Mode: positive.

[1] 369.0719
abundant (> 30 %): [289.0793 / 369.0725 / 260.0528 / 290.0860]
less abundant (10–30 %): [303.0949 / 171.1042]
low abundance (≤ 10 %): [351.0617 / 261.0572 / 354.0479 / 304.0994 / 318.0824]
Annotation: Best ion formula, uncertain: C19H17N2O2S2+. (p = 0.58). It comes off at 30.3 min.
Possible structures for C19H16N2O2S2 [M+H]+ (probability): CN(C)c1cccc2c(S(=O)(=O)c3nc4ccccc4s3)cccc12 (in silico) (0.11); not listed (0.89)
Fragment ions: 369.0725 = precursor; 351.0617 = C19H15N2OS2+ loss of H2O; 303.0949 = C19H15N2S+ loss of H2O2S; 289.0793 = C18H13N2S+ loss of CH4O2S; 260.0528 = C17H10NS+ loss of C2H7NO2S

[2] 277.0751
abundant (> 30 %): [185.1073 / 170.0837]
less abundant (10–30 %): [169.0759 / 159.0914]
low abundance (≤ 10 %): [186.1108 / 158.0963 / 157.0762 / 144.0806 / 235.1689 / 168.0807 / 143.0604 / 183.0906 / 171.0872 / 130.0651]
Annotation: Reads as calcium adduct ion (CaC14H13N4+). (p = 0.53). It comes off at 30.3 min.

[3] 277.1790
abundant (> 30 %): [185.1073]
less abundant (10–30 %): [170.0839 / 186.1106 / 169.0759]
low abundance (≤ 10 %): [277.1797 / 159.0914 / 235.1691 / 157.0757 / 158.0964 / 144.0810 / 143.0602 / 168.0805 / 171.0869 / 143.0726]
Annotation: Ion formula C17H25O3+; adduct and structure open. This scan alone may not settle the call. Some main peaks are unassigned, so the spectrum may be mixed. It comes off at 30.3 min.

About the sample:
Source given for the study: environmental samples
Study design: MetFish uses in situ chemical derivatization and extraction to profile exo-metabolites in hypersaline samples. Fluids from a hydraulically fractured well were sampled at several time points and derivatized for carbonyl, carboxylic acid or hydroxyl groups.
Sample: method: carbonyl derivatization
Dataset: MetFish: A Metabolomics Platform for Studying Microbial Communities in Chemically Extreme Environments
